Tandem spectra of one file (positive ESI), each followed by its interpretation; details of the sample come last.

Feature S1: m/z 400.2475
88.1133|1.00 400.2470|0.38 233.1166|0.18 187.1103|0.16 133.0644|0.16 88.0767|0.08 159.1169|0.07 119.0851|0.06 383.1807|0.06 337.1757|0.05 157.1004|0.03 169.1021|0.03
Tentative formulas, best first: C24H34NO4+, score 0.83. The first would be C24H33NO4 as [M+H]+. Under C24H34NO4+: assigned ions: 233.1166 C14H17O3+, 187.1103 C13H15O+, 159.1169 C12H15+, 133.0644 C9H9O+, 119.0851 C9H11+, 88.1133 C5H14N+, 88.0767 C4H10NO+. Retention time: 61 s.

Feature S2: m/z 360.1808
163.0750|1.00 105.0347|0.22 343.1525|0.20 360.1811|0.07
[M+NH4]+ of C20H22O5; a weak lead is Di(propylene glycol) dibenzoate, CC(COCC(C)OC(=O)c1ccccc1)OC(=O)c1ccccc1 or something close to it. Confidence 0.58. Retention time: 55 s.
Candidates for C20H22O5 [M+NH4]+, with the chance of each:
  Di(propylene glycol) dibenzoate, CC(COCC(C)OC(=O)c1ccccc1)OC(=O)c1ccccc1, p=0.40
  3-(3-benzoyloxypropoxy)propyl benzoate, O=C(OCCCOCCCOC(=O)c1ccccc1)c1ccccc1, p=0.08
  2-(2-benzoyloxypropoxy)propyl benzoate, CC(COC(=O)c1ccccc1)OCC(C)OC(=O)c1ccccc1, p=0.04
  2-(1-benzoyloxypropan-2-yloxy)propyl benzoate, CC(COC(=O)c1ccccc1)OC(C)COC(=O)c1ccccc1, p=0.03
  none of these, p=0.45
Assigned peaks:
  105.0347 C7H5O+
  163.0750 C10H11O2+
  343.1525 C20H23O5+ (NH3 lost)
  360.1811 C20H26NO5+ precursor

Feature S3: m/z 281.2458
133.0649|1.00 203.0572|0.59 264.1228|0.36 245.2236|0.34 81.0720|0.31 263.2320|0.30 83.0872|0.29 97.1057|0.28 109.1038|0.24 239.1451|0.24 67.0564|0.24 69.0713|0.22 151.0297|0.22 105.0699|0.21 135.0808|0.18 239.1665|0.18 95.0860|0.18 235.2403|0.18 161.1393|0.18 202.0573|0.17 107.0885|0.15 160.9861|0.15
Precursor loses CH2O2 to 235.2403. Fragments with one fitting formula: 95.0860 C7H11+. Retention time: 58 s.

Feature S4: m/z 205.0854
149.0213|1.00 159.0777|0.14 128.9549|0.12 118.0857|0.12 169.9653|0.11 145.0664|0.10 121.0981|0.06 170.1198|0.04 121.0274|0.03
Composition C12H13O3+; not identified further. This scan alone may not settle the call. Some main peaks are unassigned, so the spectrum may be mixed. Retention time: 65 s.

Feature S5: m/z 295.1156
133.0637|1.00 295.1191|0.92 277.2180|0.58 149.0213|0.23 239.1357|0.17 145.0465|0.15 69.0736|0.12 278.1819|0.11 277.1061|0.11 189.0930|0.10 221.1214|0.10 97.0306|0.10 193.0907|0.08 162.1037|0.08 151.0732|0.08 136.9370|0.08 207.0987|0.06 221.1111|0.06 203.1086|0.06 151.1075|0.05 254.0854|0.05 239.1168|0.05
Precursor loses H2O to 277.1061, C6H10O5 to 133.0637. Retention time: 37 s.

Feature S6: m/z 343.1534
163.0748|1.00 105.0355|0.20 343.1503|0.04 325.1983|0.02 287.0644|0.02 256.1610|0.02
Tentatively Di(propylene glycol) dibenzoate, CC(COCC(C)OC(=O)c1ccccc1)OC(=O)c1ccccc1 (C20H22O5, [M+H]+). This scan alone may not settle the call. Confidence 0.57. Retention time: 55 s.
Candidates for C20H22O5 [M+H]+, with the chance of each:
  Di(propylene glycol) dibenzoate, CC(COCC(C)OC(=O)c1ccccc1)OC(=O)c1ccccc1, p=0.57
  2-(2-benzoyloxypropoxy)propyl benzoate, CC(COC(=O)c1ccccc1)OCC(C)OC(=O)c1ccccc1, p=0.10
  3-(3-benzoyloxypropoxy)propyl benzoate, O=C(OCCCOCCCOC(=O)c1ccccc1)c1ccccc1, p=0.09
  2-(1-benzoyloxypropan-2-yloxy)propyl benzoate, CC(COC(=O)c1ccccc1)OC(C)COC(=O)c1ccccc1, p=0.08
  none of these, p=0.16
Assigned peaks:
  163.0748 C10H11O2+
  343.1503 C20H23O5+ precursor

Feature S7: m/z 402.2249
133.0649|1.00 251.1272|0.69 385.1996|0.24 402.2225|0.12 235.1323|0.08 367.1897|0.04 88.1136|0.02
Tentative composition C23H32NO5+. Confidence 0.67. Retention time: 58 s.
Assigned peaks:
  133.0649 C9H9O+
  235.1323 C14H19O3+
  251.1272 C14H19O4+
  367.1897 C23H27O4+ (H2O + NH3 lost)
  385.1996 C23H29O5+ (NH3 lost)

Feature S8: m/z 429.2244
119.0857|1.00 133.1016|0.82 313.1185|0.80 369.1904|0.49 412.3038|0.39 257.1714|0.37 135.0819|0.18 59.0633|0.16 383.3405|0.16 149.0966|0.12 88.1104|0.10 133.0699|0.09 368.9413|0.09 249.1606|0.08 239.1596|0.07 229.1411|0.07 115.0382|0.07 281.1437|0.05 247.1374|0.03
Fragments with one fitting formula: 133.1016 C10H13+, 119.0857 C9H11+. Retention time: 50 s.

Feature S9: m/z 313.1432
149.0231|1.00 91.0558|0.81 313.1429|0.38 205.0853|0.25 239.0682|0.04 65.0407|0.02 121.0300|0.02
Likely Benzyl butyl phthalate, CCCCOC(=O)c1ccccc1C(=O)OCc1ccccc1 or a close isomer (C19H20O4, [M+H]+). Likely class: Benzene and substituted derivatives. Confidence 0.81. Retention time: 60 s.
Candidates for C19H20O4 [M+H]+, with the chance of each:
  Benzyl butyl phthalate, CCCCOC(=O)c1ccccc1C(=O)OCc1ccccc1, p=0.45
  none of these, p=0.55
Assigned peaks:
  149.0231 C8H5O3+
  205.0853 C12H13O3+
  313.1429 C19H21O4+ precursor

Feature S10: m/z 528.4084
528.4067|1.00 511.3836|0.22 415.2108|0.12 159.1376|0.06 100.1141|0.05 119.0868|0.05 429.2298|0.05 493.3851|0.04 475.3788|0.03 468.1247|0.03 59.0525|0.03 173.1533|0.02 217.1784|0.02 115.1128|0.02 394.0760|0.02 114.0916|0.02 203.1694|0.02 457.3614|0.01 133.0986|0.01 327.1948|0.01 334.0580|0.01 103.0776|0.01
Tentative composition C26H58NO9+. This scan alone may not settle the call. Retention time: 48 s.

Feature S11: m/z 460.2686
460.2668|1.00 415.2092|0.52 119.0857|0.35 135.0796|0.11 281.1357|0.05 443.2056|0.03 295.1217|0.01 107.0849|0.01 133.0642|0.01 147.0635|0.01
Tentative composition C26H38NO6+. Confidence 0.59. Retention time: 35 s.
Assigned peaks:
  119.0857 C9H11+
  135.0796 C9H11O+
  415.2092 C24H31O6+ (C2H7N lost)
  460.2668 C26H38NO6+ precursor

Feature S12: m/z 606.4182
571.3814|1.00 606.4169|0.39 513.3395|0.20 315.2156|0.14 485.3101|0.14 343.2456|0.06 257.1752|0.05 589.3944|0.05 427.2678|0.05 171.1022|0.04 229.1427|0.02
Ion C31H60NO10+, likely [M+NH4]+ of C31H56O10; structure open. Confidence 0.74. Retention time: 51 s.
Assigned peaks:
  257.1752 C14H25O4+
  315.2156 C17H31O5+
  343.2456 C19H35O5+
  513.3395 C28H49O8+ (C3H11NO2 lost)
  571.3814 C31H55O9+ (H2O + NH3 lost)
  589.3944 C31H57O10+ (NH3 lost)
  606.4169 C31H60NO10+ precursor

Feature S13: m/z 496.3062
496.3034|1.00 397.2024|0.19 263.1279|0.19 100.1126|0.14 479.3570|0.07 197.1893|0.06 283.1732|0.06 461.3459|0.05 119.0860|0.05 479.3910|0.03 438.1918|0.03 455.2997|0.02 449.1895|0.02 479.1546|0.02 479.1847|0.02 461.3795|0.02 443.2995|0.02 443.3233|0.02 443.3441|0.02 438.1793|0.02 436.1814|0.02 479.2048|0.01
Tentative formulas, best first: C27H46NO5S+, score 0.22; C30H42NO5+, score 0.19. Fragments with one fitting formula: 119.0860 C9H11+, 100.1126 C6H14N+. Retention time: 59 s.

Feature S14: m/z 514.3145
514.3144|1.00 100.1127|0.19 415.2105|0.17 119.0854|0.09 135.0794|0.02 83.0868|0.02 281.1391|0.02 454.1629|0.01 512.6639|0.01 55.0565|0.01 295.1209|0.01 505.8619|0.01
Tentative formulas, best first: C30H44NO6+, score 0.51. Under C30H44NO6+: fragments: 415.2105 C24H31O6+, 281.1391 C15H21O5+, 135.0794 C9H11O+, 119.0854 C9H11+, 100.1127 C6H14N+, 83.0868 C6H11+. Retention time: 35 s.

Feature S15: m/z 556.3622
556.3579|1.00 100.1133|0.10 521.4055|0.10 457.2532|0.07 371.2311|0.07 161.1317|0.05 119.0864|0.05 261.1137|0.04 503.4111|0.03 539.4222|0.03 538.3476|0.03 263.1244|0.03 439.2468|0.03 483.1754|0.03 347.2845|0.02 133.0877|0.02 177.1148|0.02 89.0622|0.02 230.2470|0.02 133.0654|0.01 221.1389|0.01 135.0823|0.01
Fragments with one fitting formula: 119.0864 C9H11+, 100.1133 C6H14N+. Retention time: 56 s.

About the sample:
Sample origin: Homo sapiens
Clinical group: control (non-SIDS death)
Material: postmortem serum
Method: positive mode
Project: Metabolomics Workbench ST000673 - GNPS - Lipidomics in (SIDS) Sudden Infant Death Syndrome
